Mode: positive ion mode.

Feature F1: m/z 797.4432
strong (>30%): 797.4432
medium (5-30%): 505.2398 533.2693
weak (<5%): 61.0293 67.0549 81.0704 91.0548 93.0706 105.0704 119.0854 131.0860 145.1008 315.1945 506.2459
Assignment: Tentative composition C43H66NaO12+. This scan alone may not settle the call. Observed at 670 s.

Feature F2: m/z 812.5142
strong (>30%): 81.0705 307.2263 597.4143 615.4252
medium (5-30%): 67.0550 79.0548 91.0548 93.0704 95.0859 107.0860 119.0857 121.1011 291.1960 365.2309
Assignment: Tentative composition C43H74NO13+. Confidence 0.56. Observed at 672 s.
Fragment ions: 67.0550: C5H7+; 79.0548: C6H7+; 81.0705: C6H9+; 91.0548: C7H7+; 93.0704: C7H9+; 95.0859: C7H11+; 107.0860: C8H11+; 119.0857: C9H11+; 121.1011: C9H13+; 291.1960: C18H27O3+; 615.4252: C37H59O7+

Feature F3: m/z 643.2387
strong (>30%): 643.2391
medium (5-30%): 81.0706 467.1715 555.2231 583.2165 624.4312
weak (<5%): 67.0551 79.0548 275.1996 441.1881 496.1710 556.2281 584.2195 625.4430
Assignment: Fragments with one fitting formula: 81.0706 C6H9+, 79.0548 C6H7+. Observed at 672 s.

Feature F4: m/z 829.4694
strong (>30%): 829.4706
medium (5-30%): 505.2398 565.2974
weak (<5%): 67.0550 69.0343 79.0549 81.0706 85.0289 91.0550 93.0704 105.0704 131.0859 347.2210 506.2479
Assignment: C44H70NaO13+; most likely C44H70O13 as [M+Na]+. No structure assigned. Observed at 676 s.

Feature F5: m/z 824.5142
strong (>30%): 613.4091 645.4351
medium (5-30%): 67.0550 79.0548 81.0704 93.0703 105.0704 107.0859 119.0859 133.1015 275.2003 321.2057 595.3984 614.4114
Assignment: Tentative composition C44H74NO13+. Confidence 0.54. Observed at 678 s.
Fragment ions: 67.0550: C5H7+; 79.0548: C6H7+; 81.0704: C6H9+; 93.0703: C7H9+; 105.0704: C8H9+; 107.0859: C8H11+; 119.0859: C9H11+; 133.1015: C10H13+; 275.2003: C18H27O2+; 321.2057: C19H29O4+; 613.4091: C37H57O7+

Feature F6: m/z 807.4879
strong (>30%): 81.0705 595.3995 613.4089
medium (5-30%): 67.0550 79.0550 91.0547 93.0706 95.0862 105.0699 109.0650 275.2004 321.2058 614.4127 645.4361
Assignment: Tentative composition C44H71O13+. Confidence 0.53. Observed at 678 s.
Fragment ions: 67.0550: C5H7+; 79.0550: C6H7+; 81.0705: C6H9+; 91.0547: C7H7+; 93.0706: C7H9+; 95.0862: C7H11+; 105.0699: C8H9+; 109.0650: C7H9O+; 275.2004: C18H27O2+; 321.2058: C19H29O4+; 595.3995: C37H55O6+; 645.4361: C38H61O8+

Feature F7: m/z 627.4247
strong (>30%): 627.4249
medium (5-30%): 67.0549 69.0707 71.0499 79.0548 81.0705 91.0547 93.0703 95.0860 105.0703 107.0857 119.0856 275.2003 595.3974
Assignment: Tentative composition C38H59O7+. This ion alone may not settle the call. Confidence 0.75. Observed at 680 s.
Fragment ions: 67.0549: C5H7+; 69.0707: C5H9+; 71.0499: C4H7O+; 79.0548: C6H7+; 81.0705: C6H9+; 91.0547: C7H7+; 93.0703: C7H9+; 95.0860: C7H11+; 105.0703: C8H9+; 107.0857: C8H11+; 119.0856: C9H11+; 275.2003: C18H27O2+; 627.4249: precursor

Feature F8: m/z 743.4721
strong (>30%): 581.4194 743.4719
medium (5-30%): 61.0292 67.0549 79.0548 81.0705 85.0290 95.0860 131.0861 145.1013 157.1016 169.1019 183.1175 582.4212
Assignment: Candidate ion formulas, none certain: C43H67O10+ (86% of fragment height). The first would be C43H66O10 as [M+H]+. Under C43H67O10+: fragments: 581.4194 C37H57O5+, 183.1175 C14H15+, 169.1019 C13H13+, 157.1016 C12H13+, 145.1013 C11H13+, 131.0861 C10H11+, 95.0860 C7H11+, 85.0290 C4H5O2+, 81.0705 C6H9+, 79.0548 C6H7+, 67.0549 C5H7+, 61.0292 C2H5O2+. Observed at 680 s.

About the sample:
Study design: Arabidopsis Col-0 plants were locally inoculated with avirulent or virulent Pseudomonas syringae, or MgCl2 as control, to induce systemic acquired resistance. Metabolomics of local infected leaves and uninfected distal leaves was compared.
Run type: pooled QC
Project: MetaboLights MTBLS1550 - GNPS Metabolomics analysis identifies metabolites associated with systemic acquired resistance in Arabidopsis
Keywords: GNPS Metabolomics MetaboLights
